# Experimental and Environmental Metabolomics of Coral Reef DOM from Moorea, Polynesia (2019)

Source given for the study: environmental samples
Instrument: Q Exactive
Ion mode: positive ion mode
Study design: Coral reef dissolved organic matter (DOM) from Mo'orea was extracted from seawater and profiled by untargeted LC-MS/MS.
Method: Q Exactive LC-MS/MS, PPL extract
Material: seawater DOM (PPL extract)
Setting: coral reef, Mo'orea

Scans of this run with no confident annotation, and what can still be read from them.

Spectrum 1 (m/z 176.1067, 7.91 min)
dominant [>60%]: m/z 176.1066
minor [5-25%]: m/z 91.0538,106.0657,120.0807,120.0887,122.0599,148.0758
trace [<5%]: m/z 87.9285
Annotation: Best ion formula, uncertain: C11H14NO+. Estimated probability 0.67.
Annotated peaks: 91.0538 C7H7+ loss of C4H7NO | 106.0657 C7H8N+ loss of C4H6O | 120.0807 C8H10N+ loss of C3H4O | 122.0599 C7H8NO+ loss of C4H6 | 148.0758 C9H10NO+ loss of C2H4 | 176.1066 precursor
Ranked candidates for C11H15NO2 [M+H-H2O]+: Butyl 4-aminobenzoate, CCCCOC(=O)c1ccc(N)cc1, p=29% | not listed, p=71%

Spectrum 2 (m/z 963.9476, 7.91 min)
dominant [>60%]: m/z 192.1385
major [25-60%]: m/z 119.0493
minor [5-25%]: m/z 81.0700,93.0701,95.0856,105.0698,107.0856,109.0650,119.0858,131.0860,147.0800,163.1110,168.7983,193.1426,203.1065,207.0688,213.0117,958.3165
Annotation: Fragments with one fitting formula: 131.0860 C10H11+, 119.0858 C9H11+, 109.0650 C7H9O+, 107.0856 C8H11+, 105.0698 C8H9+, 95.0856 C7H11+, 93.0701 C7H9+, 81.0700 C6H9+.

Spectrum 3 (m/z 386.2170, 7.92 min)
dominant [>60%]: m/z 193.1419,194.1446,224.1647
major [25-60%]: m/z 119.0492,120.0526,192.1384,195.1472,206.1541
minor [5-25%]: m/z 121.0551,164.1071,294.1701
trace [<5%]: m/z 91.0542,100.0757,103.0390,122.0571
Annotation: Ion formula C19H32NO7+; adduct and structure open. This scan alone may not settle the call.

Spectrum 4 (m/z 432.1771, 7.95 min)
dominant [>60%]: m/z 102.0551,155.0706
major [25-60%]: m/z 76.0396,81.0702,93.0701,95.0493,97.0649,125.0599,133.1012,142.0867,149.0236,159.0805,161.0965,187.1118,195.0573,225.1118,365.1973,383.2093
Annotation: Tentative formulas, best first: C21H26N3O7+, score 0.50; C19H31NO8P+, score 0.10. Top candidate: [M+H]+ of C21H25N3O7. If C21H26N3O7+: fragment formulas: 225.1118 C12H17O4+, 187.1118 C13H15O+, 161.0965 C11H13O+, 159.0805 C11H11O+, 155.0706 C8H11O3+, 149.0236 C8H5O3+, 142.0867 C7H12NO2+, 133.1012 C10H13+, 125.0599 C7H9O2+, 102.0551 C4H8NO2+, 97.0649 C6H9O+, 95.0493 C6H7O+, 93.0701 C7H9+, 81.0702 C6H9+, 76.0396 C2H6NO2+.

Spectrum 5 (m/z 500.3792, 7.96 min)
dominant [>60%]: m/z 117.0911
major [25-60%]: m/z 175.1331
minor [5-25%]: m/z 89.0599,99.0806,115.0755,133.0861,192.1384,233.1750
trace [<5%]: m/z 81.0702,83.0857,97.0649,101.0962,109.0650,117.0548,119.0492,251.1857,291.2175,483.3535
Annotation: [M+NH4]+ of C24H50O9, probably PPG (8), CC(O)COC(C)COC(C)COC(C)COC(C)COC(C)COC(C)COC(C)CO. Estimated probability 0.74.
Annotated peaks: 89.0599 C4H9O2+ (*COC(C)CO) | 97.0649 C6H9O+ | 99.0806 C6H11O+ | 115.0755 C6H11O2+ | 117.0911 C6H13O2+ | 119.0492 C8H7O+ | 133.0861 C6H13O3+ | 175.1331 C9H19O3+ | 192.1384 C12H18NO+ | 233.1750 C12H25O4+ | 483.3535 C24H51O9+ loss of NH3
Ranked candidates for C24H50O9 [M+NH4]+: PPG (8), CC(O)COC(C)COC(C)COC(C)COC(C)COC(C)COC(C)COC(C)CO, p=74% | OCCCOCCCOCCCOCCCOCCCOCCCOCCCOCCCO, p=5% | CC(O)COC(C)COC(C)COC(C)COCC(C)OCC(C)OCC(C)OCC(C)O, p=4% | not listed, p=17%

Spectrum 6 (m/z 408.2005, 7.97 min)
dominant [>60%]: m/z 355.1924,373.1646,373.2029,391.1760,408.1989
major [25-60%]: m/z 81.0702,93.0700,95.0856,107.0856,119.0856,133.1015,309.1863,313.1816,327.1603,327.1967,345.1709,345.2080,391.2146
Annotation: Neutral losses: H2O + NH3 to 373.1646. Fragments with one fitting formula: 133.1015 C10H13+, 119.0856 C9H11+, 107.0856 C8H11+, 95.0856 C7H11+, 93.0700 C7H9+, 81.0702 C6H9+.

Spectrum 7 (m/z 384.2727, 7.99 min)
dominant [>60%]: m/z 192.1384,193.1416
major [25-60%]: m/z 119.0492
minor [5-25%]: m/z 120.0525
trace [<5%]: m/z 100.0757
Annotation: Best ion formula, uncertain: C24H35N2O2+. The selected precursor is its M+1 isotope peak. Estimated probability 0.60.

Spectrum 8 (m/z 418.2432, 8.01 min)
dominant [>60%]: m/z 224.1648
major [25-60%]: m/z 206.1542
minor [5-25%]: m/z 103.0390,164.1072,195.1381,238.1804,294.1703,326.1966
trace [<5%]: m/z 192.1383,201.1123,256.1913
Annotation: Best ion formula, uncertain: C20H36NO8+. Estimated probability 0.74.
Annotated peaks: 103.0390 C4H7O3+ | 164.1072 C10H14NO+ | 195.1381 C12H19O2+ | 206.1542 C13H20NO+ | 224.1648 C13H22NO2+ loss of C7H14O6 | 238.1804 C14H24NO2+ loss of C6H12O6 | 326.1966 C17H28NO5+ loss of C3H8O3

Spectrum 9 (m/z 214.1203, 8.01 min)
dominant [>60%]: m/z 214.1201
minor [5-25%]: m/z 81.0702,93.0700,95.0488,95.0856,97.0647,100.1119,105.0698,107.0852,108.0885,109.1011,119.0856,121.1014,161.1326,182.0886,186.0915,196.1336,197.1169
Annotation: Best ion formula, uncertain: C12H17NNaO+. Estimated probability 0.80.
Annotated peaks: 81.0702 C6H9+ loss of C6H8NNaO | 93.0700 C7H9+ loss of C5H8NNaO | 95.0488 C6H7O+ loss of C6H10NNa | 95.0856 C7H11+ loss of C5H6NNaO | 97.0647 C6H9O+ loss of C6H8NNa | 100.1119 C6H14N+ loss of C6H3NaO | 105.0698 C8H9+ loss of C4H8NNaO | 107.0852 C8H11+ loss of C4H6NNaO | 109.1011 C8H13+ loss of C4H4NNaO | 119.0856 C9H11+ loss of C3H6NNaO | 121.1014 C9H13+ loss of C3H4NNaO | 161.1326 C12H17+ loss of NNaO | 197.1169 C12H16NNa+• | 214.1201 precursor

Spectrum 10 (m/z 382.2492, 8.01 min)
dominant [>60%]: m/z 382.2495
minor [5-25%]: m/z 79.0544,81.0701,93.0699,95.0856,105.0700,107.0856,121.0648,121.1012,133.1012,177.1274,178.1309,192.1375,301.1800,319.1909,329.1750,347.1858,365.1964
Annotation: Fragments with one fitting formula: 133.1012 C10H13+, 121.1012 C9H13+, 121.0648 C8H9O+, 107.0856 C8H11+, 105.0700 C8H9+, 95.0856 C7H11+, 93.0699 C7H9+, 81.0701 C6H9+, 79.0544 C6H7+.

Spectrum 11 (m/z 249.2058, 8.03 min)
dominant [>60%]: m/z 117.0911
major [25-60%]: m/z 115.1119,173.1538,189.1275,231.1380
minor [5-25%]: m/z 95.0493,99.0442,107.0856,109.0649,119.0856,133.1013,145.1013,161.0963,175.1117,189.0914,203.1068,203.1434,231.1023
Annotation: C13H29O4+; most likely C13H28O4 as [M+H]+. No structure assigned.

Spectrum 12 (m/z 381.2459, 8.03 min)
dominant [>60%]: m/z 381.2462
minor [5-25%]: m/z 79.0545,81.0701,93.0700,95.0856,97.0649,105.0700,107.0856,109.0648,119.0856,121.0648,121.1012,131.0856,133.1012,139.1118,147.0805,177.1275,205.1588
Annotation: Tentative formulas, best first: C22H37O3S+, score 0.54. If C22H37O3S+: main product ions: 205.1588 C14H21O+, 177.1275 C12H17O+, 147.0805 C10H11O+, 139.1118 C9H15O+, 133.1012 C10H13+, 131.0856 C10H11+, 121.1012 C9H13+, 121.0648 C8H9O+, 119.0856 C9H11+, 109.0648 C7H9O+, 107.0856 C8H11+, 105.0700 C8H9+, 97.0649 C6H9O+, 95.0856 C7H11+, 93.0700 C7H9+, 81.0701 C6H9+, 79.0545 C6H7+.

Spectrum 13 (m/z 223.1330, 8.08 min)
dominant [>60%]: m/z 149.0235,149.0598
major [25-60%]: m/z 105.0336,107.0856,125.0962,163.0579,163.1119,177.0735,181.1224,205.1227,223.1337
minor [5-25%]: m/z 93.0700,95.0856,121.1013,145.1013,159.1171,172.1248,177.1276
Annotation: C13H19O3+; most likely C13H18O3 as [M+H]+. No structure assigned. Estimated probability 0.78.
Annotated peaks: 93.0700 C7H9+ loss of C6H10O3 | 95.0856 C7H11+ loss of C6H8O3 | 105.0336 C7H5O+ loss of C6H14O2 | 107.0856 C8H11+ loss of C5H8O3 | 121.1013 C9H13+ loss of C4H6O3 | 125.0962 C8H13O+ loss of C5H6O2 | 145.1013 C11H13+ loss of C2H6O3 | 149.0598 C9H9O2+ loss of C4H10O | 159.1171 C12H15+ loss of CH2O2 + H2O | 163.1119 C11H15O+ loss of C2H4O2 | 177.1276 C12H17O+ loss of CH2O2 | 181.1224 C11H17O2+ loss of C2H2O | 205.1227 C13H17O2+ loss of H2O | 223.1337 precursor

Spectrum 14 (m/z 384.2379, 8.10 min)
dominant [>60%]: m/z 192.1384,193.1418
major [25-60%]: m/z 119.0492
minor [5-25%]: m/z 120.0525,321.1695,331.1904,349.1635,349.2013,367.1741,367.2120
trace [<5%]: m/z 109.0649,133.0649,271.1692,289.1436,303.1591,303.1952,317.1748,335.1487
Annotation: Ion formula C20H34NO6+; adduct and structure open. This scan alone may not settle the call. Estimated probability 0.95.
Annotated peaks: 119.0492 C8H7O+ | 133.0649 C9H9O+ | 192.1384 C12H18NO+ loss of C8H16O5 | 303.1952 C19H27O3+ loss of CH7NO3 | 321.1695 C18H25O5+ loss of C2H9NO | 331.1904 C20H27O4+ loss of 2 H2O + NH3 | 349.2013 C20H29O5+ loss of H2O + NH3 | 367.2120 C20H31O6+ loss of NH3

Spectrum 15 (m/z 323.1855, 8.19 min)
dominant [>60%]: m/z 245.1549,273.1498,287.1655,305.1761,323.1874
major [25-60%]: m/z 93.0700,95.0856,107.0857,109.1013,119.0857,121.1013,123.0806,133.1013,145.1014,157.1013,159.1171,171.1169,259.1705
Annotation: C18H27O5+; most likely C18H26O5 as [M+H]+. No structure assigned. Estimated probability 0.89.
Annotated peaks: 93.0700 C7H9+ | 95.0856 C7H11+ | 107.0857 C8H11+ | 109.1013 C8H13+ | 119.0857 C9H11+ | 121.1013 C9H13+ | 123.0806 C8H11O+ | 133.1013 C10H13+ loss of C8H14O5 | 145.1014 C11H13+ loss of C7H14O5 | 157.1013 C12H13+ loss of C6H14O5 | 159.1171 C12H15+ loss of C6H12O5 | 171.1169 C13H15+ loss of C5H12O5 | 273.1498 C17H21O3+ loss of CH6O2 | 287.1655 C18H23O3+ loss of 2 H2O | 305.1761 C18H25O4+ loss of H2O | 323.1874 precursor

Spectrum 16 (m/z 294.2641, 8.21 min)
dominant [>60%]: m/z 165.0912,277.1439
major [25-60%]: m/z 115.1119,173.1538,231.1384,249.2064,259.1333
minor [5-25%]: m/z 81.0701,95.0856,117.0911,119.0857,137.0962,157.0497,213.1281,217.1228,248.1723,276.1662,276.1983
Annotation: C15H36NO4+; most likely C15H32O4 as [M+NH4]+. No structure assigned. Some main peaks are unassigned, so the spectrum may be mixed.

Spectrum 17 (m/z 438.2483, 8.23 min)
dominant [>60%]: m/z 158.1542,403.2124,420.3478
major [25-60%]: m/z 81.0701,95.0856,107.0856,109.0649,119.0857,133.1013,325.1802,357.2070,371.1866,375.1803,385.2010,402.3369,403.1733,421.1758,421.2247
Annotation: Ion formula C23H36NO7+; adduct and structure open. Estimated probability 0.99.
Annotated peaks: 81.0701 C6H9+ | 95.0856 C7H11+ | 107.0856 C8H11+ | 109.0649 C7H9O+ | 119.0857 C9H11+ | 133.1013 C10H13+ | 158.1542 C9H20NO+ | 325.1802 C21H25O3+ loss of C2H11NO4 | 357.2070 C22H29O4+ loss of CH7NO3 | 371.1866 C22H27O5+ loss of CH9NO2 | 375.1803 C21H27O6+ loss of C2H9NO | 385.2010 C23H29O5+ loss of 2 H2O + NH3 | 403.2124 C23H31O6+ loss of H2O + NH3

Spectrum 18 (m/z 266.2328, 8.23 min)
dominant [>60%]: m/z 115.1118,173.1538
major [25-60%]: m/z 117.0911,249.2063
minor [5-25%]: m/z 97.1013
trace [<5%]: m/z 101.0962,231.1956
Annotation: [M+NH4]+ of C13H28O4, probably Tri(propylene glycol) butyl ether, CCCCOCC(C)OCC(C)OCC(C)O. Estimated probability 0.71.
Annotated peaks: 97.1013 C7H13+ loss of C6H19NO4 | 101.0962 C6H13O+ loss of C7H19NO3 | 115.1118 C7H15O+ (*C(C)COCCCC) | 117.0911 C6H13O2+ (*CC(C)OCC(C)O) | 173.1538 C10H21O2+ (*C(C)COC(C)COCCCC) | 249.2063 C13H29O4+ loss of NH3
Ranked candidates for C13H28O4 [M+NH4]+: Tri(propylene glycol) butyl ether, CCCCOCC(C)OCC(C)OCC(C)O, p=71% | 3-[3-(3-butoxypropoxy)propoxy]propan-1-ol, CCCCOCCCOCCCOCCCO, p=8% | not listed, p=21%

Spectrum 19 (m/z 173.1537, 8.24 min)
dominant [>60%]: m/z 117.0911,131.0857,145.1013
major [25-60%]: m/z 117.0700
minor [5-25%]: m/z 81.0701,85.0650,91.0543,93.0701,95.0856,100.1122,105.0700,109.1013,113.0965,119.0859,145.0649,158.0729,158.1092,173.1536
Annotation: C10H21O2+; most likely C10H20O2 as [M+H]+. No structure assigned.

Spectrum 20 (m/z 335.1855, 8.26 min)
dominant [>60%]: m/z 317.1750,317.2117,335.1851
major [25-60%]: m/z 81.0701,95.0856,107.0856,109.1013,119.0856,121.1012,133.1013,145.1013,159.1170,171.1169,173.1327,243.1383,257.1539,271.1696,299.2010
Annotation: Ion formula C19H27O5+; adduct and structure open. Estimated probability 1.00.
Annotated peaks: 81.0701 C6H9+ | 95.0856 C7H11+ | 107.0856 C8H11+ | 109.1013 C8H13+ | 119.0856 C9H11+ | 121.1012 C9H13+ | 133.1013 C10H13+ | 145.1013 C11H13+ loss of C8H14O5 | 159.1170 C12H15+ loss of C7H12O5 | 171.1169 C13H15+ loss of C6H12O5 | 173.1327 C13H17+ loss of C6H10O5 | 243.1383 C16H19O2+ loss of C3H8O3 | 257.1539 C17H21O2+ loss of C2H6O3 | 271.1696 C18H23O2+ loss of CH2O2 + H2O | 317.1750 C19H25O4+ loss of H2O | 335.1851 precursor

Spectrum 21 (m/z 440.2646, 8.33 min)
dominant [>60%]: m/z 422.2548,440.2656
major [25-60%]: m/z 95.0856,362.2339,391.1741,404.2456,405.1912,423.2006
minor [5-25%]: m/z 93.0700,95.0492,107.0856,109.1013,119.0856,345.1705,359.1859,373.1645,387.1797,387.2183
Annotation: Best ion formula, uncertain: C23H38NO7+. Estimated probability 0.80.
Annotated peaks: 93.0700 C7H9+ | 95.0492 C6H7O+ | 95.0856 C7H11+ | 107.0856 C8H11+ | 109.1013 C8H13+ | 119.0856 C9H11+ | 345.1705 C20H25O5+ loss of C3H13NO2 | 359.1859 C21H27O5+ loss of C2H11NO2 | 362.2339 C21H32NO4+ loss of C2H6O3 | 387.2183 C23H31O5+ loss of 2 H2O + NH3 | 422.2548 C23H36NO6+ loss of H2O | 440.2656 precursor

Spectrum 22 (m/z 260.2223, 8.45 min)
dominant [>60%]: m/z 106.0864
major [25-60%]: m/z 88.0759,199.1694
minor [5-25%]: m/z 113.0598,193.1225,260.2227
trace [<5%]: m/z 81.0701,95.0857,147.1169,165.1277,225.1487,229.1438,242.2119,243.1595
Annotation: Tentatively N,N-bis(2-hydroxyethyl)decanamide, CCCCCCCCCC(=O)N(CCO)CCO (C14H29NO3, [M+H]+). Estimated probability 0.57.
Annotated peaks: 88.0759 C4H10NO+ loss of C10H20O2 | 106.0864 C4H12NO2+ loss of C10H18O | 113.0598 C6H9O2+ loss of C8H21NO | 199.1694 C12H23O2+ loss of C2H7NO | 242.2119 C14H28NO2+ loss of H2O | 260.2227 precursor
Ranked candidates for C14H29NO3 [M+H]+: N,N-bis(2-hydroxyethyl)decanamide, CCCCCCCCCC(=O)N(CCO)CCO, p=57% | not listed, p=43%

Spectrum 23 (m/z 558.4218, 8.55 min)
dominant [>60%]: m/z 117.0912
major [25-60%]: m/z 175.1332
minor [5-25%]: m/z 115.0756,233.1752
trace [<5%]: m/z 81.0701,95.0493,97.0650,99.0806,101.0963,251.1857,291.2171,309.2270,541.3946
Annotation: Tentatively PPG (9), CC(O)COC(C)COC(C)COC(C)COC(C)COC(C)COC(C)COC(C)COC(C)CO (C27H56O10, [M+NH4]+). Likely class: Organooxygen compounds. Estimated probability 0.66.
Annotated peaks: 99.0806 C6H11O+ | 115.0756 C6H11O2+ | 117.0912 C6H13O2+ | 175.1332 C9H19O3+ | 233.1752 C12H25O4+
Ranked candidates for C27H56O10 [M+NH4]+: PPG (9), CC(O)COC(C)COC(C)COC(C)COC(C)COC(C)COC(C)COC(C)COC(C)CO, p=66% | not listed, p=34%

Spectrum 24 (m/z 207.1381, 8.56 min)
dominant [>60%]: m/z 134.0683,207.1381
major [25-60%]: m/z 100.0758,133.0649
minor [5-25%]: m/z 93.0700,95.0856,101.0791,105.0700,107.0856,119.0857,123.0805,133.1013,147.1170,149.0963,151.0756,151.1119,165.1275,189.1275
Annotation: C13H19O2+; most likely C13H18O2 as [M+H]+. No structure assigned. Estimated probability 0.86.
Annotated peaks: 93.0700 C7H9+ loss of C6H10O2 | 95.0856 C7H11+ loss of C6H8O2 | 105.0700 C8H9+ loss of C5H10O2 | 107.0856 C8H11+ loss of C5H8O2 | 119.0857 C9H11+ loss of C4H8O2 | 123.0805 C8H11O+ loss of C5H8O | 133.0649 C9H9O+ loss of C4H10O | 133.1013 C10H13+ loss of C3H6O2 | 147.1170 C11H15+ loss of C2H4O2 | 149.0963 C10H13O+ loss of C3H6O | 151.0756 C9H11O2+ loss of C4H8 | 151.1119 C10H15O+ loss of C3H4O | 165.1275 C11H17O+ loss of C2H2O | 189.1275 C13H17O+ loss of H2O | 207.1381 precursor

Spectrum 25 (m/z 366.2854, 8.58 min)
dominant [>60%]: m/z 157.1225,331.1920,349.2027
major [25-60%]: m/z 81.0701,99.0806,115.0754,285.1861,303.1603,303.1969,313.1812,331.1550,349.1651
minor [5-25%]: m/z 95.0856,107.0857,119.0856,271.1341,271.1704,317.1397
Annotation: C18H40NO6+; most likely C18H36O6 as [M+NH4]+. No structure assigned. Some main peaks are unassigned, so the spectrum may be mixed.
